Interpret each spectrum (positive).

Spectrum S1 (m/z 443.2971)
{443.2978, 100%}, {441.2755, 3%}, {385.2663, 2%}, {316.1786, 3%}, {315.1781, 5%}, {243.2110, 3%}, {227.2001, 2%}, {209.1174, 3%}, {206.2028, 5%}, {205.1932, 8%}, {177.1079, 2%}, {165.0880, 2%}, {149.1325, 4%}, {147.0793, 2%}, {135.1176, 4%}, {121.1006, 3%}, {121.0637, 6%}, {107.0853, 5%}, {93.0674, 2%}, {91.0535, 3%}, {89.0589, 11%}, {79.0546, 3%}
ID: Low-mass fragments fit 149.1325 C11H17+, 135.1176 C10H15+, 121.1006 C9H13+, 107.0853 C8H11+, 91.0535 C7H7+, 89.0589 C4H9O2+, 79.0546 C6H7+. Possible markers: 91.0535 (benzyl or tropylium), 89.0589 (polyethylene glycol unit). Tentative formulas, best first: C22H44NaO7+ 0.09. It comes off at 332 s.

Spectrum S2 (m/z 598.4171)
{598.4153, 21%} = precursor, {595.3758, 2%}, {553.3923, 2%}, {357.2780, 1%}, {271.2269, 1%}, {228.2046, 14%}, {227.2005, 100%} = C14H27O2+, {205.1083, 1%}, {177.1115, 2%}, {133.0859, 2%}, {89.0582, 3%}
ID: [M+NH4]+ of C29H56O11; a weak lead is CCCCCCCCCCCC(=O)OCCOCCOCCOCCOCCOCCOCCOCCC(=O)O or something close to it. Confidence 0.52. It comes off at 344 s.
Chance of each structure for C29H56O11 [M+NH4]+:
CCCCCCCCCCCC(=O)OCCOCCOCCOCCOCCOCCOCCOCCC(=O)O 34%
CCCCCCCCCCCC(=O)OCCOCCOCCOCCOCCOCCOCCOCC(=O)OC 11%
something else 55%

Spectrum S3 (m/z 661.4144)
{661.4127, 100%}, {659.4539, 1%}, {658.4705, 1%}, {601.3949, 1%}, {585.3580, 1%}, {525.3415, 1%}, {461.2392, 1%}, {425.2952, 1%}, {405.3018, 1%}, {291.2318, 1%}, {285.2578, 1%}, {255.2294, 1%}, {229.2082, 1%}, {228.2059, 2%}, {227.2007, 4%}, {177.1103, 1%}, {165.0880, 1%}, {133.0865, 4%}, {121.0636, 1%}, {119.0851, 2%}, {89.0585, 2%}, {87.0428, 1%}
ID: Neutral losses: C2H4O2 to 601.3949. Low-mass fragments fit 133.0865 C6H13O3+, 119.0851 C9H11+. Possible markers: 133.0865 (polyethylene glycol unit). It comes off at 348 s.

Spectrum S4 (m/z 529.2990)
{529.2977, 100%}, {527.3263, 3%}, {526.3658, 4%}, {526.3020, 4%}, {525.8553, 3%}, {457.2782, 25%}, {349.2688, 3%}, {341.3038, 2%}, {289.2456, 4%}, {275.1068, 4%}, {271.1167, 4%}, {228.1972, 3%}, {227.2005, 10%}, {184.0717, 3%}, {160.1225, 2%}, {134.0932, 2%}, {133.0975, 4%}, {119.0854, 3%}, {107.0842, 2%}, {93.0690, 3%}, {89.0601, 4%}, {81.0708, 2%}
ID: Low-mass fragments fit 119.0854 C9H11+, 93.0690 C7H9+, 89.0601 C4H9O2+, 81.0708 C6H9+. It comes off at 348 s.

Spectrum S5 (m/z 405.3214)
{403.2467, 22%}, {257.2359, 3%}, {256.2351, 15%}, {255.2314, 100%} = C16H31O2+, {227.2010, 2%}, {195.1250, 2%}, {133.0867, 2%}, {95.0843, 2%}, {81.0690, 1%}
ID: [M+H]+ of C22H44O6; a weak lead is 2-[2-[2-(2-hydroxyethoxy)ethoxy]ethoxy]ethyl tetradecanoate, CCCCCCCCCCCCCC(=O)OCCOCCOCCOCCO or something close to it. Likely class: Fatty Acyls. Confidence 0.53. It comes off at 366 s.
Chance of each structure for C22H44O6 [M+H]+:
2-[2-[2-(2-hydroxyethoxy)ethoxy]ethoxy]ethyl tetradecanoate, CCCCCCCCCCCCCC(=O)OCCOCCOCCOCCO 53%
something else 47%

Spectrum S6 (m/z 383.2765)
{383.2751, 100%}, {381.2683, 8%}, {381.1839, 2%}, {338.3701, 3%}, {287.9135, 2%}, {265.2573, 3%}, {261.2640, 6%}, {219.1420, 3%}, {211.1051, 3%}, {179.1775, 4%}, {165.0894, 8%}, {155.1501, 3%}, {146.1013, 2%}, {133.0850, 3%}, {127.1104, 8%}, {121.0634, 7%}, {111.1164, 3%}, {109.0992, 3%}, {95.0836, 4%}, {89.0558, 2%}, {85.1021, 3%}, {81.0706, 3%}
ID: Low-mass fragments fit 111.1164 C8H15+, 85.1021 C6H13+, 81.0706 C6H9+. It comes off at 367 s.

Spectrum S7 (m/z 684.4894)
{684.4886, 23%} = precursor, {682.4582, 1%}, {681.4227, 3%}, {545.3336, 1%}, {385.3062, 1%}, {303.2169, 3%}, {255.2314, 4%}, {199.1327, 4%} = C11H19O3+, {172.1414, 9%}, {171.1377, 100%} = C10H19O2+, {127.1115, 1%}, {89.0585, 2%}
ID: Likely formula C34H66O12 ([M+NH4]+, ion C34H70NO12+). Confidence 0.81. It comes off at 371 s.
Chance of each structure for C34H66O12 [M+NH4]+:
CCCCCCCC(=O)OCCOCCOCCOCCOCCOCCOCCOCCOCCOC(=O)CCCCCCC 46%
CCCCC(CC)C(=O)OCCOCCOCCOCCOCCOCCOCCOCCOCCOC(=O)C(CC)CCCC 9%
CCCCCCCC(=O)OCCOCCOCCOCCOCCOCCOCCOCCOCCOC(=O)C(CC)CCCC 4%
something else 41%

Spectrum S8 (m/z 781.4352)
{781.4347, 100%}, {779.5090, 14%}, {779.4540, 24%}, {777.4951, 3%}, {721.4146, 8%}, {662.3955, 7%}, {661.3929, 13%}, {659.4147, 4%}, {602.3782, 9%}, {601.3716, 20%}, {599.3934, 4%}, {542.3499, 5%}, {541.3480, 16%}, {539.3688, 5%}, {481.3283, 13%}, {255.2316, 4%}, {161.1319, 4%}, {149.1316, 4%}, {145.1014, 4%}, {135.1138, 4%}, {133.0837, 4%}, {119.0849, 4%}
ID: Neutral losses: C2H4O2 to 721.4146, C6H12O6 to 601.3716. Low-mass fragments fit 161.1319 C12H17+, 149.1316 C11H17+, 145.1014 C11H13+, 119.0849 C9H11+. It comes off at 379 s.

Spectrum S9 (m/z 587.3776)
{587.3755, 47%} = precursor, {585.4007, 22%}, {467.3341, 16%} = C27H47O6+, {407.3173, 29%} = C25H43O4+, {347.2919, 34%} = C23H39O2+, {288.2764, 22%}, {287.2714, 100%} = C21H35+, {285.2593, 19%}, {177.1619, 19%}, {175.1476, 23%} = C13H19+, {163.1483, 22%} = C12H19+, {149.1305, 18%}, {135.1173, 36%} = C10H15+, {123.1163, 27%} = C9H15+, {121.0994, 17%}, {109.1002, 24%} = C8H13+, {107.0854, 20%} = C8H11+, {105.0708, 17%} = C8H9+, {95.0853, 35%} = C7H11+, {93.0682, 20%}, {81.0695, 30%} = C6H9+, {79.0525, 24%}
ID: Ion formula probably C31H55O10+. Confidence 0.63. It comes off at 381 s.

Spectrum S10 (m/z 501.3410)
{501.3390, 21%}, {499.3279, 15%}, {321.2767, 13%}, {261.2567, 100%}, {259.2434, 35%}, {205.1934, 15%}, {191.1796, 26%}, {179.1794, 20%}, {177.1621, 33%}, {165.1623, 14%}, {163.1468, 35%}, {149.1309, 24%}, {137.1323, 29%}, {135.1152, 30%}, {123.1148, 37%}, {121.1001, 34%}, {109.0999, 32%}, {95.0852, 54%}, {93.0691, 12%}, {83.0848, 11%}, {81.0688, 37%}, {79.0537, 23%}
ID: Neutral losses: C6H12O6 to 321.2767. Low-mass fragments fit 137.1323 C10H17+, 95.0852 C7H11+, 93.0691 C7H9+, 83.0848 C6H11+, 79.0537 C6H7+. It comes off at 381 s.

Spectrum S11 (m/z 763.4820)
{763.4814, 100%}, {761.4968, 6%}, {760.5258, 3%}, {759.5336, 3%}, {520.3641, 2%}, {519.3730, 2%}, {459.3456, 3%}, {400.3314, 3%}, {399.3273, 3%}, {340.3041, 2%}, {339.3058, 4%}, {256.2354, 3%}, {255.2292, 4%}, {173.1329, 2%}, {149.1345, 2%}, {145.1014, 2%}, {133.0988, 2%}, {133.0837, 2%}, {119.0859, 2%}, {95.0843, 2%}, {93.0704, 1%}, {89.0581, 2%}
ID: Low-mass fragments fit 173.1329 C13H17+, 145.1014 C11H13+, 119.0859 C9H11+, 93.0704 C7H9+. It comes off at 382 s.

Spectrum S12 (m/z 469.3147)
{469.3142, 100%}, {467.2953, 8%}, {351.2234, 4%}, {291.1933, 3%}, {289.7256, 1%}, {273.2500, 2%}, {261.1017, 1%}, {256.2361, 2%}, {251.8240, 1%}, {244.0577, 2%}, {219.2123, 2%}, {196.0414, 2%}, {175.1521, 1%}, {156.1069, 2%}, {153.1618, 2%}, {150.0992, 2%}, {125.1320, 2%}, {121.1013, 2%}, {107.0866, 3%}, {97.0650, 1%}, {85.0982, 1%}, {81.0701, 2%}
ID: Low-mass fragments fit 125.1320 C9H17+, 121.1013 C9H13+, 97.0650 C6H9O+, 81.0701 C6H9+. It comes off at 389 s.

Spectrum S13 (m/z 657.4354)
{657.4434, 10%}, {655.4393, 19%}, {545.3113, 12%} = C31H45O8+, {527.3014, 20%} = C31H43O7+, {489.2481, 28%} = C27H37O8+, {472.2489, 8%}, {471.2354, 22%} = C27H35O7+, {434.1941, 9%}, {433.1856, 35%} = C23H29O8+, {415.1761, 22%} = C23H27O7+, {324.1909, 18%}, {323.1851, 100%} = C18H27O5+, {268.1260, 9%}, {267.1210, 91%} = C14H19O5+, {259.1677, 15%} = C17H23O2+, {219.1736, 51%} = C15H23O+, {203.1426, 15%} = C14H19O+, {164.1148, 10%}, {163.1112, 68%} = C11H15O+, {149.0593, 20%} = C9H9O2+, {89.0581, 9%}, {83.0482, 10%} = C5H7O+
ID: Tentatively CC(C)(C)c1cc(CCC(=O)OCC(CO)(CO)COC(=O)CCc2cc(C(C)(C)C)c(O)c(C(C)(C)C)c2)cc(C(C)(C)C)c1O (C39H60O8, [M+H]+). Likely class: Benzene and substituted derivatives. Confidence 0.62. It comes off at 392 s.
Chance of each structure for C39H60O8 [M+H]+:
CC(C)(C)c1cc(CCC(=O)OCC(CO)(CO)COC(=O)CCc2cc(C(C)(C)C)c(O)c(C(C)(C)C)c2)cc(C(C)(C)C)c1O 62%
CC(C)(C)c1cc(CCC(=O)OCC(C)(COC(=O)CCc2cc(C(C)(C)C)c(O)c(C(C)(C)C)c2)C(O)O)cc(C(C)(C)C)c1O 7%
something else 31%

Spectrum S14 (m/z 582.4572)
{582.4575, 3%} = precursor, {565.4326, 6%} = C30H61O9+ (NH3 lost), {285.2688, 1%}, {284.2665, 17%}, {283.2630, 100%} = C18H35O2+, {177.1115, 2%}, {133.0852, 4%}, {89.0588, 3%}
ID: [M+NH4]+ of C30H60O9; probably CCCCCCCCCCCCCCCC(=O)OCCOCCOCCOCCOCCOCCOCCO or a near isomer. Likely class: Fatty Acyls. Confidence 0.75. It comes off at 408 s.
Chance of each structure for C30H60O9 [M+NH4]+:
CCCCCCCCCCCCCCCC(=O)OCCOCCOCCOCCOCCOCCOCCO 75%
something else 25%

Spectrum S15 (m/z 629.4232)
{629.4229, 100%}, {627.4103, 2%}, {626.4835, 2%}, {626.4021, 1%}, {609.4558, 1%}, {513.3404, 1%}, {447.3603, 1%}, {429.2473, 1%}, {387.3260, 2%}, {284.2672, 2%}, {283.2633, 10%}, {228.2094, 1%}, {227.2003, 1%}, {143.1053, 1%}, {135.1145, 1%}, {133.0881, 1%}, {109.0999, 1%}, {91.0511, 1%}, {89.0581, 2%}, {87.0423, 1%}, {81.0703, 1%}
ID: [M+Na]+ of C32H62O10; a weak lead is CCCCCCCCCCCC(=O)OCCOCCOCCOCCOCCOCCOCCOC(=O)CCCCC or something close to it. It comes off at 419 s.

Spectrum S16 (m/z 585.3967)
{585.3965, 100%} = precursor, {583.3770, 2%}, {582.8638, 1%}, {582.4585, 1%}, {441.2827, 1%} = C22H42NaO7+, {291.2682, 1%} = C20H35O+, {287.2743, 1%} = C21H35+, {284.2672, 1%}, {283.2632, 7%} = C18H35O2+, {227.1987, 2%}, {172.1444, 1%}, {171.1377, 4%} = C10H19O2+, {133.0863, 1%} = C6H13O3+, {117.0941, 1%}, {89.0602, 1%} = C4H9O2+
ID: Ion formula probably C30H58NaO9+. Confidence 0.51. It comes off at 420 s.
Chance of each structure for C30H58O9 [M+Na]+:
CCCCCCCCCC(=O)OCCOCCOCCOCCOCCOCCOC(=O)CCCCCCC 34%
something else 66%

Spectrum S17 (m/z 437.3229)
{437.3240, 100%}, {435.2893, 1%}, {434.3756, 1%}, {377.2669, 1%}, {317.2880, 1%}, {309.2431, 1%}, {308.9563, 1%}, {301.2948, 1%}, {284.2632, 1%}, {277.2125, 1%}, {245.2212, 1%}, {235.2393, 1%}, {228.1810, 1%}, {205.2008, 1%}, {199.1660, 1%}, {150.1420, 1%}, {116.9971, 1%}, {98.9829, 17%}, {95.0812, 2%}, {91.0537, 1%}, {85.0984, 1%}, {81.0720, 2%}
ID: Low-mass fragments fit 91.0537 C7H7+. It comes off at 420 s.

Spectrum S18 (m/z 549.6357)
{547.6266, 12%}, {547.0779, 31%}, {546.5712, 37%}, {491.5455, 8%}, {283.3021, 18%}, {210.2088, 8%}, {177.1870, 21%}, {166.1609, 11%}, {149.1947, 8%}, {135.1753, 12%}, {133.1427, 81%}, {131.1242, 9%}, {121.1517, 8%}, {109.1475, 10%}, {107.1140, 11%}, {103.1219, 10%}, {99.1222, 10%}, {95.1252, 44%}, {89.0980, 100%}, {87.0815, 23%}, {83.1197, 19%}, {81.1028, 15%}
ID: Low-mass fragments fit 103.1219 C5H15N2+. It comes off at 433 s.

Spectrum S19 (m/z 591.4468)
{312.2991, 3%}, {311.2944, 19%} = C20H39O2+, {229.2064, 1%}, {228.2046, 12%}, {227.2008, 100%} = C14H27O2+, {199.1689, 6%} = C12H23O2+, {172.1415, 9%}, {171.1379, 93%} = C10H19O2+, {133.0860, 2%}
ID: [M+H]+ of C32H62O9; probably CCCCCCCCCCCC(=O)OCCOCCOCCOCCOCCOCCOC(=O)CCCCCCC or a near isomer. Confidence 0.73. It comes off at 454 s.
Chance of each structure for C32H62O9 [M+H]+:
CCCCCCCCCCCC(=O)OCCOCCOCCOCCOCCOCCOC(=O)CCCCCCC 73%
CCCCCCCCCCCC(=O)OCCOCCOCCOCCOCCOCCOC(=O)C(CC)CCCC 3%
something else 24%

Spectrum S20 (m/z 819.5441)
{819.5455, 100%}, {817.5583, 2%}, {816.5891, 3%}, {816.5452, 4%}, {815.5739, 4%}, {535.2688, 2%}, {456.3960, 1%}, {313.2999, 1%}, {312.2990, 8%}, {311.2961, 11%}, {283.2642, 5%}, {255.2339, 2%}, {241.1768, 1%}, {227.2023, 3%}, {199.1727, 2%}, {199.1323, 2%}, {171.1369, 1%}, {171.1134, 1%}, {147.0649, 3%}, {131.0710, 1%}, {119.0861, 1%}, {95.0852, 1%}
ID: Low-mass fragments fit 131.0710 C6H11O3+, 119.0861 C9H11+, 95.0852 C7H11+. It comes off at 461 s.

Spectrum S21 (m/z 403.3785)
{403.3804, 7%} = precursor, {401.2837, 4%}, {345.3508, 2%}, {197.2213, 3%}, {183.2117, 5%}, {163.0584, 3%}, {156.1853, 2%}, {152.0983, 5%}, {151.0965, 64%} = C6H15O4+, {134.0879, 5%}, {133.0873, 21%}, {127.1486, 4%}, {113.1323, 7%} = C8H17+, {111.1140, 4%}, {107.0709, 6%} = C4H11O3+, {99.1178, 5%}, {98.9832, 3%}, {97.1006, 3%}, {90.0604, 3%}, {89.0589, 100%}, {85.1000, 21%}, {83.0863, 5%} = C6H11+
ID: Ion formula probably C24H51O4+. This scan alone may not settle the call. Confidence 0.67. It comes off at 479 s.
Chance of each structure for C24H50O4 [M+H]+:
2-[2-(2-octadecoxyethoxy)ethoxy]ethanol, CCCCCCCCCCCCCCCCCCOCCOCCOCCO 41%
something else 59%

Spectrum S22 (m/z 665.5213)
{341.3314, 3%}, {340.3290, 19%}, {339.3256, 100%} = C22H43O2+, {283.2628, 3%}, {256.2351, 2%}, {255.2328, 10%} = C16H31O2+, {228.2054, 1%}, {227.2006, 10%} = C14H27O2+, {200.1732, 1%}, {199.1693, 9%} = C12H23O2+, {177.1108, 2%}, {172.1397, 1%}, {171.1374, 9%} = C10H19O2+, {143.1047, 2%}, {133.0852, 4%}, {89.0587, 6%}
ID: Ion formula probably C36H73O10+. Confidence 0.89. It comes off at 485 s.

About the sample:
Source: Homo sapiens
Instrument: maXis
Extract: 90% ethanol
Material: feces (swab extract)
Title: AMG 500 09202016
Repository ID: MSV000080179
